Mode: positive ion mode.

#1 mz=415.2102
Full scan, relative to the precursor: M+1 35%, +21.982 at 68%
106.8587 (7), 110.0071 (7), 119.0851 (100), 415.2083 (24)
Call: Best ion formula, uncertain: C24H31O6+. Confidence 0.54. Retention time: 3.2 min. Collision energy 25.
Candidates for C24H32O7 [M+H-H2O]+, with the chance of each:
Schizandrin, COc1cc2c(c(OC)c1OC)-c1c(cc(OC)c(OC)c1OC)CC(C)(O)C(C)C2: 30%
other: 70%

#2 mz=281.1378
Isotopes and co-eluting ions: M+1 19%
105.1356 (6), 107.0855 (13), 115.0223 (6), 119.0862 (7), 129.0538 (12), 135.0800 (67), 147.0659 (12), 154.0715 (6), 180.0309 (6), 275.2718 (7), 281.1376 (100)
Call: Neutral losses: C6H10O4 to 135.0800. The ion is C15H21O5+. A better scan would help confirm this. Confidence 0.97. Retention time: 2.8 min. Collision energy 25.

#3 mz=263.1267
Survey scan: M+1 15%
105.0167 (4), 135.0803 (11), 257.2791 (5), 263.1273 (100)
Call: Best ion formula, uncertain: C15H19O4+. A better scan would help confirm this. Confidence 0.89. Retention time: 10.3 min. Collision energy 25.

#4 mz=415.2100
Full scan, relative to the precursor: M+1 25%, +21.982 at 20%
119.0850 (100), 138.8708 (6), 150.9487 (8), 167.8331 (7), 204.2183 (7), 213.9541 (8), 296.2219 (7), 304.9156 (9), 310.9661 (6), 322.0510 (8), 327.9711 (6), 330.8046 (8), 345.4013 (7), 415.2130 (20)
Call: Best ion formula, uncertain: C24H31O6+. A better scan would help confirm this. Confidence 0.79. Retention time: 3.1 min. Collision energy 25.
Candidates, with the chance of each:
Schizandrin, COc1cc2c(c(OC)c1OC)-c1c(cc(OC)c(OC)c1OC)CC(C)(O)C(C)C2 as [M+H-H2O]+: 34%
Dimethyldibenzylidene sorbitol, Cc1ccc(C2OC3COC(c4ccc(C)c(C)c4)OC3C(C(O)CO)O2)cc1C as [M+H]+: 3%
other: 63%

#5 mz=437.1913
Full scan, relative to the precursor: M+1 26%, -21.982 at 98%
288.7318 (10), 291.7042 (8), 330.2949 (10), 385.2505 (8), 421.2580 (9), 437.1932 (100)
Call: Best ion formula, uncertain: C24H30NaO6+. This ion alone may not settle the call. Retention time: 3.4 min. Collision energy 25.

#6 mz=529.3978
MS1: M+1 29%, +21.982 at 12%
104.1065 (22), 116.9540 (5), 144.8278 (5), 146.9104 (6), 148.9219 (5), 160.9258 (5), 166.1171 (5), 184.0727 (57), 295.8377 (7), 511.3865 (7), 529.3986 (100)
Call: Neutral losses: H2O to 511.3865. Formula candidates: C25H58N2O7P+ (score 0.12, explains 39%). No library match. Retention time: 9.6 min. Collision energy 25.

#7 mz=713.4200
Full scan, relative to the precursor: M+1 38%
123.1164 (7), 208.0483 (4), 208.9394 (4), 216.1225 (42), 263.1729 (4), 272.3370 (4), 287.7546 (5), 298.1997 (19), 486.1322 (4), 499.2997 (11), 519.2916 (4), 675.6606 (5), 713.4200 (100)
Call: No confident formula. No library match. Retention time: 1.3 min. Collision energy 25.

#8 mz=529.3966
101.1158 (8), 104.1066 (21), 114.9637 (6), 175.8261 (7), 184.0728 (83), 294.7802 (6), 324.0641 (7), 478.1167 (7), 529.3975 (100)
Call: Formula candidates: C25H58N2O7P+ (score 0.10, explains 47%). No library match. Retention time: 9.0 min. Collision energy 25.

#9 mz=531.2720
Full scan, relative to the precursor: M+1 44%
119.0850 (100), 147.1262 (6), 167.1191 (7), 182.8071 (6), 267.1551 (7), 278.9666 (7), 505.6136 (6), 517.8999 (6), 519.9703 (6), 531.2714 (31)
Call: Best ion formula, uncertain: C33H39O6+. A better scan would help confirm this. Confidence 0.78. Retention time: 10.2 min. Collision energy 25.

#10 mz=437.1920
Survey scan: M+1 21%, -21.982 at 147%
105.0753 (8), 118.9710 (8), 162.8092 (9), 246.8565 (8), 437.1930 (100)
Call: Best ion formula, uncertain: C24H30NaO6+. This ion alone may not settle the call. Retention time: 3.3 min. Collision energy 25.

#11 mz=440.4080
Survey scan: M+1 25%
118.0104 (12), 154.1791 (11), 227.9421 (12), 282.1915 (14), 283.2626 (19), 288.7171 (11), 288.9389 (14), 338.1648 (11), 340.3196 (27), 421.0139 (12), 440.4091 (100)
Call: Best ion formula, uncertain: C27H54NO3+. A better scan would help confirm this. Retention time: 9.9 min. Collision energy 25.

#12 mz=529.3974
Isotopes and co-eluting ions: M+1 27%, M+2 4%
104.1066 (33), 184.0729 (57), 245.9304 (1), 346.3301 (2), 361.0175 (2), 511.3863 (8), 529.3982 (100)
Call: Neutral losses: H2O to 511.3863. Formula candidates: C25H58N2O7P+ (score 0.20, explains 74%). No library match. Retention time: 9.4 min. Collision energy 25.

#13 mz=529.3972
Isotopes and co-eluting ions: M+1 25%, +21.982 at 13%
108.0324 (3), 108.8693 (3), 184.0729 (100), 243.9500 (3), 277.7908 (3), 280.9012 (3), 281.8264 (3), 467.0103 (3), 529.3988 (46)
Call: Formula candidates: C25H58N2O7P+ (score 0.13, explains 54%). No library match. Retention time: 8.7 min. Collision energy 25.

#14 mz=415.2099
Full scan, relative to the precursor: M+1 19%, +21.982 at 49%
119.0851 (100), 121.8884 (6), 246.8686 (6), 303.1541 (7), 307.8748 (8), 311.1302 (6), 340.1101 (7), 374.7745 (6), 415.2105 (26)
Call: Best ion formula, uncertain: C24H31O6+. A better scan would help confirm this. Confidence 0.75. Retention time: 3.2 min. Collision energy 25.
Candidates, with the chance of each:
Schizandrin, COc1cc2c(c(OC)c1OC)-c1c(cc(OC)c(OC)c1OC)CC(C)(O)C(C)C2 as [M+H-H2O]+: 25%
Dimethyldibenzylidene sorbitol, Cc1ccc(C2OC3COC(c4ccc(C)c(C)c4)OC3C(C(O)CO)O2)cc1C as [M+H]+: 4%
other: 71%

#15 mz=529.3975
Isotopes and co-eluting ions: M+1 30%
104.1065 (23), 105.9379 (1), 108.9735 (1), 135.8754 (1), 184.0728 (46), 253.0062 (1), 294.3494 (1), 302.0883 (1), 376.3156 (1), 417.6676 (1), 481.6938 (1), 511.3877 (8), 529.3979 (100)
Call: Formula candidates: C25H58N2O7P+ (score 0.12, explains 57%). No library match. Retention time: 9.1 min. Collision energy 25.

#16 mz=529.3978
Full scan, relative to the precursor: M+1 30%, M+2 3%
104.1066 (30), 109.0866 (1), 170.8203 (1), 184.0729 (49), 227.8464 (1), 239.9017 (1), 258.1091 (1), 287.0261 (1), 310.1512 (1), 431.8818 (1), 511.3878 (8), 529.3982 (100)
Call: Formula candidates: C25H58N2O7P+ (score 0.10, explains 60%). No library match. Retention time: 9.3 min. Collision energy 25.

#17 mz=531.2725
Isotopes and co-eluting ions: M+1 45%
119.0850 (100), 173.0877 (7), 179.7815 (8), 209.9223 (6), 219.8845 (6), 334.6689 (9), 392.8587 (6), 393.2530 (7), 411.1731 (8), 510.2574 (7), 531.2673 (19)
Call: Best ion formula, uncertain: C33H39O6+. A better scan would help confirm this. Confidence 0.78. Retention time: 10.2 min. Collision energy 25.

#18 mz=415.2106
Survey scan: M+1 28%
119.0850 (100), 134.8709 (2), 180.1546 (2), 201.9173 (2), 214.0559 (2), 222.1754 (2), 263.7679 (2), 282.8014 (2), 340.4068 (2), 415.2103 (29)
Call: Tentatively Schizandrin, COc1cc2c(c(OC)c1OC)-c1c(cc(OC)c(OC)c1OC)CC(C)(O)C(C)C2 (C24H32O7, [M+H-H2O]+). Confidence 0.52. Retention time: 2.7 min. Collision energy 25.
Candidates, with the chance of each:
Schizandrin, COc1cc2c(c(OC)c1OC)-c1c(cc(OC)c(OC)c1OC)CC(C)(O)C(C)C2 as [M+H-H2O]+: 52%
Dimethyldibenzylidene sorbitol, Cc1ccc(C2OC3COC(c4ccc(C)c(C)c4)OC3C(C(O)CO)O2)cc1C as [M+H]+: 3%
other: 45%

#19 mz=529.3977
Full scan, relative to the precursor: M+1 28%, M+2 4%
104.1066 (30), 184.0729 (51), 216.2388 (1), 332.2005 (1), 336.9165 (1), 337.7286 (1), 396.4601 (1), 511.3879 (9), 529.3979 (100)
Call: Formula candidates: C25H58N2O7P+ (score 0.09, explains 60%). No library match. Retention time: 9.3 min. Collision energy 25.

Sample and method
Source: Hevea brasiliensis
Instrument: Thermo LTQ XL
Method: positive mode, reversed phase C18
Strain: RRIM 600
Material: latex
This injection: sample source: Latex; chromatography: Reversed phase; CERI L-column3 C18 Metal-Free column (100 x 2mm, 2µm); species: H. brasiliensis RRIM 600
Data set: Comprehensive lipidomic analysis of six Hevea species and varieties related to latex biosynthesis
